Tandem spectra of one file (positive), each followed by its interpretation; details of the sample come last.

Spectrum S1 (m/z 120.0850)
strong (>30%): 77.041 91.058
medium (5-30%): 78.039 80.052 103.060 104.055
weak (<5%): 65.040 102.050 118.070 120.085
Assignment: Tentative composition C5H14NS+. The call may need more than this one scan. tR 50 s.

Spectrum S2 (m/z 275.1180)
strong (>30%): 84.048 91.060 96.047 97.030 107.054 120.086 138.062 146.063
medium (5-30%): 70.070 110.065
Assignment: Not annotated. tR 50 s.

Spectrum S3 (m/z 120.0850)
strong (>30%): 77.042 [C3H9S+ (C2H5N lost)] 91.058 [C4H11S+ (CH3N lost)] 103.057
medium (5-30%): 65.043 78.037 [C2H8NS+ (C3H6 lost)] 80.054 93.043 102.048 120.086 [C5H14NS+ precursor]
weak (<5%): 105.070
Assignment: The ion is C5H14NS+. This scan alone may not settle the call. Confidence 0.93. tR 50 s.

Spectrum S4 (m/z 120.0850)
strong (>30%): 77.042 [C3H9S+ (C2H5N lost)] 91.056 103.057 [C5H11S+ (NH3 lost)]
medium (5-30%): 78.035 78.047 80.052 89.042 [C4H9S+ (CH5N lost)] 102.049 118.067
weak (<5%): 118.077
Assignment: Tentative composition C5H14NS+. The call may need more than this one scan. Confidence 0.80. tR 51 s.

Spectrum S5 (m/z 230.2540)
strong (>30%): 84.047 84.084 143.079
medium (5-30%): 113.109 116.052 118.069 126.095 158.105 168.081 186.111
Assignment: Unassigned. tR 52 s.

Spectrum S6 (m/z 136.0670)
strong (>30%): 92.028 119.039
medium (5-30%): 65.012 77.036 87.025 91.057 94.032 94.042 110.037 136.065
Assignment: Losses from the precursor: NH3 to 119.039. tR 52 s.

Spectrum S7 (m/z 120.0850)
strong (>30%): 77.042 [C3H9S+ (C2H5N lost)] 91.057 [C4H11S+ (CH3N lost)] 103.059 [C5H11S+ (NH3 lost)]
medium (5-30%): 78.041 78.048 80.052 102.046 118.069
weak (<5%): 79.049 81.057
Assignment: The ion is C5H14NS+. This scan alone may not settle the call. Confidence 0.93. tR 52 s.

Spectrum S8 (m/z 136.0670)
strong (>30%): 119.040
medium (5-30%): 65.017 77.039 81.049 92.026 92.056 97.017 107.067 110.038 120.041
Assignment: Losses from the precursor: NH3 to 119.040. tR 53 s.

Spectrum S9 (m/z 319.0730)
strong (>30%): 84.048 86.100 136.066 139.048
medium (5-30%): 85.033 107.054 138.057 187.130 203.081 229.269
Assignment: Not annotated. tR 53 s.

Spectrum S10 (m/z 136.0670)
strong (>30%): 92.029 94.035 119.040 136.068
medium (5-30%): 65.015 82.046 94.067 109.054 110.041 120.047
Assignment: Losses from the precursor: NH3 to 119.040. tR 53 s.

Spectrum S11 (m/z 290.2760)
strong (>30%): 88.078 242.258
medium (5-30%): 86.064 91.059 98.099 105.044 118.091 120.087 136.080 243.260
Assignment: Not annotated. tR 56 s.

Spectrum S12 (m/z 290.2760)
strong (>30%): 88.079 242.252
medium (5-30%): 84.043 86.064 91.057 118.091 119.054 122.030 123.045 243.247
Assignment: No confident match or formula. tR 57 s.

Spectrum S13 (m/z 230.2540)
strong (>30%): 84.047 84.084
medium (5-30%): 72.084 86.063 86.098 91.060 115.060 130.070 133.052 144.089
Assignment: No annotation. tR 59 s.

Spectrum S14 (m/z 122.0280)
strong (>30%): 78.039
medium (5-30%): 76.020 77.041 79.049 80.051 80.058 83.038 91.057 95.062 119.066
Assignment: Tentative composition C3H8NO2S+. tR 59 s.

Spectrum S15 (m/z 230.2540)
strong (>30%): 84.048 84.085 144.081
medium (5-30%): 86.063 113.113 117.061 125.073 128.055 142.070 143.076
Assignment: Not annotated. tR 59 s.

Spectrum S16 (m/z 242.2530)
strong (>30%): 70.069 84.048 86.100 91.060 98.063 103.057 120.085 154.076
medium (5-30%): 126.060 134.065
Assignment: Unassigned. tR 61 s.

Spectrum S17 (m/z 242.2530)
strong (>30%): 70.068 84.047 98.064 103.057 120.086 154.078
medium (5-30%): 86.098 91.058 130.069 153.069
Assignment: Not annotated. tR 62 s.

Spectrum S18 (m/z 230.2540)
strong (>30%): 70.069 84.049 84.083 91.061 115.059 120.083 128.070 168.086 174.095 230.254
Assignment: Not annotated. tR 63 s.

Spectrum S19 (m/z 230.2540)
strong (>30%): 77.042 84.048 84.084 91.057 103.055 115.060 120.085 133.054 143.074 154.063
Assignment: No annotation. tR 64 s.

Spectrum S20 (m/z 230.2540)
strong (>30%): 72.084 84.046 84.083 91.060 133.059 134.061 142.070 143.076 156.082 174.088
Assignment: Unknown. tR 66 s.

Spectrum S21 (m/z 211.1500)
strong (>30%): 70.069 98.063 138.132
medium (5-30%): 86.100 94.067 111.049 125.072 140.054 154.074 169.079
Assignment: Not annotated. tR 69 s.

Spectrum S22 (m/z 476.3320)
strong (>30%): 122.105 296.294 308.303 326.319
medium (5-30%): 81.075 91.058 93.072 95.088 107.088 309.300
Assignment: No confident match or formula. tR 70 s.

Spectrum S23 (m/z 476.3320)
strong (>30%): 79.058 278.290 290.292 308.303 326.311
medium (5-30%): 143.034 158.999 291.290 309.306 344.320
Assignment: Not annotated. tR 70 s.

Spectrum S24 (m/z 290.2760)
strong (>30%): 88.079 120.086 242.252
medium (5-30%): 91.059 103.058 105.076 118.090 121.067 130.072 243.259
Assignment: No confident match or formula. tR 71 s.

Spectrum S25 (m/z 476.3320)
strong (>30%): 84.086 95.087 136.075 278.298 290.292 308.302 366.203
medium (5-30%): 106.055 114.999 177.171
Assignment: Unknown. tR 76 s.

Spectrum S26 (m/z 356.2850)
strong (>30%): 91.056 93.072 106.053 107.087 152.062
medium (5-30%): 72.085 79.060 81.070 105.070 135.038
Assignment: Small ions: 105.070 C8H9+, 81.070 C6H9+. tR 81 s.

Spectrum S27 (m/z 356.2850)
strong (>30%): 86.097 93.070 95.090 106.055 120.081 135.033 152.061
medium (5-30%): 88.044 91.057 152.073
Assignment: Small ions: 93.070 C7H9+, 86.097 C5H12N+. Commonly read as 86.097 (leucine or isoleucine immonium), though other structures fit. tR 81 s.

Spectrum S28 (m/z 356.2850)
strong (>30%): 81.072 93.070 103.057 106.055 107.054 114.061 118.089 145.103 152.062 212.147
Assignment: Small ions: 145.103 C11H13+, 93.070 C7H9+. tR 83 s.

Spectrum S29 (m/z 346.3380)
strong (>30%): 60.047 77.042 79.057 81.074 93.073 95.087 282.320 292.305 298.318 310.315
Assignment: Losses from the precursor: 3 H2O to 292.305. tR 85 s.

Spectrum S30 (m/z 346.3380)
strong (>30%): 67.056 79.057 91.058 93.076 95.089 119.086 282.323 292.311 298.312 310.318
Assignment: Small ions: 119.086 C9H11+. tR 87 s.

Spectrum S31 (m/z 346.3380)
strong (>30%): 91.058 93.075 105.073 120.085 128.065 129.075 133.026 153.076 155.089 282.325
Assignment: Unassigned. tR 88 s.

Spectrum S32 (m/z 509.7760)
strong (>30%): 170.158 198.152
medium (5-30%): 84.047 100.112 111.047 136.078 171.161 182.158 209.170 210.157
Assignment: Small ions: 100.112 C6H14N+. tR 93 s.

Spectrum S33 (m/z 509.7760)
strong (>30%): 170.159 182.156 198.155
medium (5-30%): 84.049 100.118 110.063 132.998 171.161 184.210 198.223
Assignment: Unassigned. tR 94 s.

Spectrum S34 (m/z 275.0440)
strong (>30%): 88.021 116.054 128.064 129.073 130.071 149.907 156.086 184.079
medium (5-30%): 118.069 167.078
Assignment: No confident match or formula. tR 97 s.

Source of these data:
Organism or sample type: Bacillus velezensis and Rhizoctonia solani
MS platform: Xevo G2 Q-Tof
Preparation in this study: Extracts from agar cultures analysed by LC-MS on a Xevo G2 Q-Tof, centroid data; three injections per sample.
Treatment: co-culture with R. solani
Setting: interaction zone
Data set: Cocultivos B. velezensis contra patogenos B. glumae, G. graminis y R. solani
